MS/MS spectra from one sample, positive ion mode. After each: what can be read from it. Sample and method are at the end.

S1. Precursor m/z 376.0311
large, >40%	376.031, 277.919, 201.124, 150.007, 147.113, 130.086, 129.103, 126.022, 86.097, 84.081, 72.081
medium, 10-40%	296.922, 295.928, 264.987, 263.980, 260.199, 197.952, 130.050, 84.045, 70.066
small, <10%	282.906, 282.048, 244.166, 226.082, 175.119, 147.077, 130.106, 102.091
Low-mass fragments fit 147.113 C6H15N2O2+, 147.077 C5H11N2O3+, 130.050 C5H8NO3+, 129.103 C6H13N2O+, 102.091 C5H12NO+, 86.097 C5H12N+, 84.081 C5H10N+, 84.045 C4H6NO+, 72.081 C4H10N+, 70.066 C4H8N+. Tentative formulas, best first: C10H16KN3O8P+ (75% of fragment height). Observed at 0.3 min.

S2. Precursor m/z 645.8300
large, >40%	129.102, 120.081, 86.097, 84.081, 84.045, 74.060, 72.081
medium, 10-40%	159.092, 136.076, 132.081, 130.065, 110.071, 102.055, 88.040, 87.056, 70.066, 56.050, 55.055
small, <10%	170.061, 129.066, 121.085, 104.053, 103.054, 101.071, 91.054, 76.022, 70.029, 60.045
Low-mass fragments fit 159.092 C10H11N2+, 136.076 C8H10NO+, 132.081 C9H10N+, 130.065 C9H8N+, 129.102 C6H13N2O+, 129.066 C5H9N2O2+, 120.081 C8H10N+, 110.071 C5H8N3+, 103.054 C8H7+, 102.055 C4H8NO2+, 101.071 C4H9N2O+, 91.054 C7H7+, 88.040 C3H6NO2+, 87.056 C3H7N2O+, 86.097 C5H12N+, 84.081 C5H10N+, 84.045 C4H6NO+, 74.060 C3H8NO+, 72.081 C4H10N+, 70.066 C4H8N+, 70.029 C3H4NO+, 60.045 C2H6NO+, 56.050 C3H6N+, 55.055 C4H7+. Observed at 3.9 min.

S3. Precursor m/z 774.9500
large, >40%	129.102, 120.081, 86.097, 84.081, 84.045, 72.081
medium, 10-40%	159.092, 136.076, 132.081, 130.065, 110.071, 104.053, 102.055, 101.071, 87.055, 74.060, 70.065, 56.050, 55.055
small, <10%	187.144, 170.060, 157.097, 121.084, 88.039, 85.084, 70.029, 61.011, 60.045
Low-mass fragments fit 159.092 C10H11N2+, 157.097 C7H13N2O2+, 136.076 C8H10NO+, 132.081 C9H10N+, 130.065 C9H8N+, 129.102 C6H13N2O+, 120.081 C8H10N+, 110.071 C5H8N3+, 102.055 C4H8NO2+, 101.071 C4H9N2O+, 88.039 C3H6NO2+, 87.055 C3H7N2O+, 86.097 C5H12N+, 84.081 C5H10N+, 84.045 C4H6NO+, 74.060 C3H8NO+, 72.081 C4H10N+, 70.065 C4H8N+, 70.029 C3H4NO+, 60.045 C2H6NO+, 56.050 C3H6N+, 55.055 C4H7+. Observed at 4.0 min.

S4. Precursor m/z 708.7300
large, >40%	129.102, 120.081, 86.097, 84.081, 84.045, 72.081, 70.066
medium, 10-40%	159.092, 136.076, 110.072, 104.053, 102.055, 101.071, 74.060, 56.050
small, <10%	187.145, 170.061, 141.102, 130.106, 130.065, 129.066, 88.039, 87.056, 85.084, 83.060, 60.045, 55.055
Low-mass fragments fit 159.092 C10H11N2+, 136.076 C8H10NO+, 130.065 C9H8N+, 129.102 C6H13N2O+, 129.066 C5H9N2O2+, 120.081 C8H10N+, 110.072 C5H8N3+, 102.055 C4H8NO2+, 101.071 C4H9N2O+, 87.056 C3H7N2O+, 86.097 C5H12N+, 84.081 C5H10N+, 84.045 C4H6NO+, 74.060 C3H8NO+, 72.081 C4H10N+, 70.066 C4H8N+, 60.045 C2H6NO+, 56.050 C3H6N+, 55.055 C4H7+. Observed at 4.0 min.

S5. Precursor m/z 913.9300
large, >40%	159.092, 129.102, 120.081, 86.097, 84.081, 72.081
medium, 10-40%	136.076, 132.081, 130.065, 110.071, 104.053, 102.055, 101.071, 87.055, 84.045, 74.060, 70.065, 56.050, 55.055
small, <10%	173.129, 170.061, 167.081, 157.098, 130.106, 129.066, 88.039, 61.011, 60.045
Low-mass fragments fit 159.092 C10H11N2+, 157.098 C7H13N2O2+, 136.076 C8H10NO+, 132.081 C9H10N+, 130.065 C9H8N+, 129.102 C6H13N2O+, 129.066 C5H9N2O2+, 120.081 C8H10N+, 110.071 C5H8N3+, 102.055 C4H8NO2+, 101.071 C4H9N2O+, 88.039 C3H6NO2+, 87.055 C3H7N2O+, 86.097 C5H12N+, 84.081 C5H10N+, 84.045 C4H6NO+, 74.060 C3H8NO+, 72.081 C4H10N+, 70.065 C4H8N+, 60.045 C2H6NO+, 56.050 C3H6N+, 55.055 C4H7+. Observed at 4.1 min.

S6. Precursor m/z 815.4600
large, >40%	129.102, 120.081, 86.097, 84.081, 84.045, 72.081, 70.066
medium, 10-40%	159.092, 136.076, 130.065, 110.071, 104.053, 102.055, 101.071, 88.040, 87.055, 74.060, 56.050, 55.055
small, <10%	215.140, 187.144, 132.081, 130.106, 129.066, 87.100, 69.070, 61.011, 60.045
Low-mass fragments fit 159.092 C10H11N2+, 136.076 C8H10NO+, 132.081 C9H10N+, 130.065 C9H8N+, 129.102 C6H13N2O+, 129.066 C5H9N2O2+, 120.081 C8H10N+, 110.071 C5H8N3+, 102.055 C4H8NO2+, 101.071 C4H9N2O+, 88.040 C3H6NO2+, 87.055 C3H7N2O+, 86.097 C5H12N+, 84.081 C5H10N+, 84.045 C4H6NO+, 74.060 C3H8NO+, 72.081 C4H10N+, 70.066 C4H8N+, 69.070 C5H9+, 60.045 C2H6NO+, 56.050 C3H6N+, 55.055 C4H7+. Observed at 4.1 min.

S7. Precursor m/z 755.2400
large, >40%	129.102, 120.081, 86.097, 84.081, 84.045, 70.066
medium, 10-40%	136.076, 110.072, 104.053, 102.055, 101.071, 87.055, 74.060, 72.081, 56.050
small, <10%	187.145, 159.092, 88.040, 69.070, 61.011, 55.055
Low-mass fragments fit 136.076 C8H10NO+, 129.102 C6H13N2O+, 120.081 C8H10N+, 110.072 C5H8N3+, 102.055 C4H8NO2+, 101.071 C4H9N2O+, 87.055 C3H7N2O+, 86.097 C5H12N+, 84.081 C5H10N+, 84.045 C4H6NO+, 74.060 C3H8NO+, 72.081 C4H10N+, 70.066 C4H8N+, 56.050 C3H6N+, 55.055 C4H7+. Observed at 4.3 min.

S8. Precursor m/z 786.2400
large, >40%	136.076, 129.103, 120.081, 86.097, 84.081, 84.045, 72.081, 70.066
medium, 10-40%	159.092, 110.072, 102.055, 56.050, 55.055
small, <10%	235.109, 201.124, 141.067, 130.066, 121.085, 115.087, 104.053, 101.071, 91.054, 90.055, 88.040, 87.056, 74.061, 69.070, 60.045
Low-mass fragments fit 159.092 C10H11N2+, 136.076 C8H10NO+, 129.103 C6H13N2O+, 120.081 C8H10N+, 102.055 C4H8NO2+, 101.071 C4H9N2O+, 91.054 C7H7+, 88.040 C3H6NO2+, 86.097 C5H12N+, 84.081 C5H10N+, 84.045 C4H6NO+, 74.061 C3H8NO+, 72.081 C4H10N+, 70.066 C4H8N+, 56.050 C3H6N+, 55.055 C4H7+. Observed at 4.4 min.

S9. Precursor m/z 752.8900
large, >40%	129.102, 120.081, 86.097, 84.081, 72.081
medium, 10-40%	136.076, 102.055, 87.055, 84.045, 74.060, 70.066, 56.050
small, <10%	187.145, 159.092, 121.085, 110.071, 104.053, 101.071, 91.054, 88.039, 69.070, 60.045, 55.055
Low-mass fragments fit 159.092 C10H11N2+, 136.076 C8H10NO+, 129.102 C6H13N2O+, 120.081 C8H10N+, 110.071 C5H8N3+, 102.055 C4H8NO2+, 101.071 C4H9N2O+, 87.055 C3H7N2O+, 86.097 C5H12N+, 84.081 C5H10N+, 84.045 C4H6NO+, 74.060 C3H8NO+, 72.081 C4H10N+, 70.066 C4H8N+, 69.070 C5H9+, 60.045 C2H6NO+, 56.050 C3H6N+, 55.055 C4H7+. Observed at 4.5 min.

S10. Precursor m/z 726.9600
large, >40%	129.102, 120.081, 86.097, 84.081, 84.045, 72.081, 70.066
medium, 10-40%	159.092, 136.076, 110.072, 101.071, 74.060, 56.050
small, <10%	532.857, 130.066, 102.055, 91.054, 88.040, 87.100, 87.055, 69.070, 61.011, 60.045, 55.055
Low-mass fragments fit 159.092 C10H11N2+, 136.076 C8H10NO+, 129.102 C6H13N2O+, 120.081 C8H10N+, 110.072 C5H8N3+, 102.055 C4H8NO2+, 101.071 C4H9N2O+, 88.040 C3H6NO2+, 87.055 C3H7N2O+, 86.097 C5H12N+, 84.081 C5H10N+, 84.045 C4H6NO+, 74.060 C3H8NO+, 72.081 C4H10N+, 70.066 C4H8N+, 56.050 C3H6N+, 55.055 C4H7+. Observed at 4.8 min.

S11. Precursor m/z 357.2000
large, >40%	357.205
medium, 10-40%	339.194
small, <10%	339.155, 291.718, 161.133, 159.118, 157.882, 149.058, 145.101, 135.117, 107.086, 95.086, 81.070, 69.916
Low-mass fragments fit 161.133 C12H17+, 135.117 C10H15+, 107.086 C8H11+, 95.086 C7H11+, 81.070 C6H9+. Observed at 5.0 min.

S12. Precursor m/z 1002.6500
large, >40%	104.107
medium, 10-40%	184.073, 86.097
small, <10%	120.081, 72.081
Low-mass fragments fit 120.081 C8H10N+, 104.107 C5H14NO+, 86.097 C5H12N+. Observed at 6.2 min.

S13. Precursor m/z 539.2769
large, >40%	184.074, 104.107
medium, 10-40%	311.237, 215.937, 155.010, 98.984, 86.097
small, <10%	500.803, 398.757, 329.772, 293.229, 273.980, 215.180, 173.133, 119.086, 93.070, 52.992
Low-mass fragments fit 173.133 C13H17+, 119.086 C9H11+, 104.107 C5H14NO+, 93.070 C7H9+, 86.097 C5H12N+. Observed at 6.3 min.

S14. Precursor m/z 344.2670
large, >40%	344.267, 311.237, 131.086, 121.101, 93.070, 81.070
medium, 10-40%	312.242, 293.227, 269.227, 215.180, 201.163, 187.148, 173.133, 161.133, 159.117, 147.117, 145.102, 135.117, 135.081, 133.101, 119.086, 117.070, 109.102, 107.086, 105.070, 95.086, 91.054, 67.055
Ion formula C23H35O2+; adduct and structure open. What was isolated is the M+1 isotope of that ion. Observed at 8.5 min.

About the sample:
Sample origin: Mus musculus
Acquired on: Q Exactive
This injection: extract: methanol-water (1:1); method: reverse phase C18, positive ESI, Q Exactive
Data set: ABX 3D Mouse Plates 1-16
